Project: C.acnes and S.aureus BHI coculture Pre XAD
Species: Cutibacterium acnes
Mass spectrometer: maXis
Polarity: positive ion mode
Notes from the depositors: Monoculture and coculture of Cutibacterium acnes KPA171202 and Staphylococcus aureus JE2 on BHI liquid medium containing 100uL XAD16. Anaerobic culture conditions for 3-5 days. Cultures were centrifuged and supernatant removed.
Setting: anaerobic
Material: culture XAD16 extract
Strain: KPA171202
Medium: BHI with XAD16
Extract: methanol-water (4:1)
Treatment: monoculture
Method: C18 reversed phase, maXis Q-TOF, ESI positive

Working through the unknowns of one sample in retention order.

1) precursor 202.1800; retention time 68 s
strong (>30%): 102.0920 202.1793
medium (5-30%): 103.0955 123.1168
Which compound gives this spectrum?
Tentatively 4-Hydroxy-1-(2-hydroxyethyl)-2,2,6,6-tetramethylpiperidine, CC1(C)CC(O)CC(C)(C)N1CCO (C11H23NO2, [M+H]+). Likely class: Piperidines.
Chance of each structure for C11H23NO2 [M+H]+: 4-Hydroxy-1-(2-hydroxyethyl)-2,2,6,6-tetramethylpiperidine, CC1(C)CC(O)CC(C)(C)N1CCO (0.70); 1-(2-hydroxyethyl)-2,2,5,6-tetramethylpiperidin-4-ol, CC1C(O)CC(C)(C)N(CCO)C1C (0.03); other (0.27)
Peak assignments: 202.1793: C11H24NO2+ (precursor); 123.1168: C9H15+ (loss of C2H9NO2); 102.0920: C5H12NO+

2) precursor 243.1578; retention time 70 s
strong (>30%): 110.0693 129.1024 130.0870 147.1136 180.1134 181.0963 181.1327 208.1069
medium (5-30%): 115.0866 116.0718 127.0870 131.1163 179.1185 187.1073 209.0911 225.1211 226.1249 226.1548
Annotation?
Unassigned.

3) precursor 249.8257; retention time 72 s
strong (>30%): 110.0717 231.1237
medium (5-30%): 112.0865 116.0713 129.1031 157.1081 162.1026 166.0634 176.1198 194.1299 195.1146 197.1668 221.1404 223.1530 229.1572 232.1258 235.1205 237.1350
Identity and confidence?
No annotation.

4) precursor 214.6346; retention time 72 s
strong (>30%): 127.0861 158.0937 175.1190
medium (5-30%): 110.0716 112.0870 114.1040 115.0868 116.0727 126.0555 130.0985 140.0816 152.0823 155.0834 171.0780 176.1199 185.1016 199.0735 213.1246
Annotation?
No annotation.

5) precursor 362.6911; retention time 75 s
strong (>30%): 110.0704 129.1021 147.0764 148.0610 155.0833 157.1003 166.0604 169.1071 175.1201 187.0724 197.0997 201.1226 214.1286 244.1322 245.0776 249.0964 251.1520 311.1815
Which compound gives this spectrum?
Fragments with one fitting formula: 147.0764 C5H11N2O3+, 129.1021 C6H13N2O+.

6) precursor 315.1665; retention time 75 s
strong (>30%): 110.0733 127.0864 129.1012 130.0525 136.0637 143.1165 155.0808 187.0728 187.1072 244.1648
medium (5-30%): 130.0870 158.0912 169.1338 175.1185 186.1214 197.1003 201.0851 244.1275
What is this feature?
Fragments with one fitting formula: 169.1338 C9H17N2O+, 127.0864 C6H11N2O+.

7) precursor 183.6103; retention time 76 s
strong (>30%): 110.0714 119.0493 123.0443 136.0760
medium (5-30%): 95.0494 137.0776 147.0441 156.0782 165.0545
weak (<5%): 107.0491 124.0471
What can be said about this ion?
Unassigned.

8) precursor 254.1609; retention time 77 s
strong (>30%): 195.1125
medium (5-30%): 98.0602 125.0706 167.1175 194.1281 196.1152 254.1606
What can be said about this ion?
[M+H]+ of C11H19N5O2; a weak lead is Verpacamide A, NC(N)=NCCCC1NC(=O)C2CCCN2C1=O or something close to it. Likely class: Carboxylic acids and derivatives.
Chance of each structure for C11H19N5O2 [M+H]+: Verpacamide A, NC(N)=NCCCC1NC(=O)C2CCCN2C1=O (0.59); other (0.41)
Peak assignments: 254.1606: C11H20N5O2+ (precursor); 195.1125: C10H15N2O2+ (loss of CH5N3); 194.1281: C10H16N3O+ (loss of CH4N2O); 167.1175: C9H15N2O+ (loss of C2H5N3O); 125.0706: C6H9N2O+; 98.0602: C5H8NO+
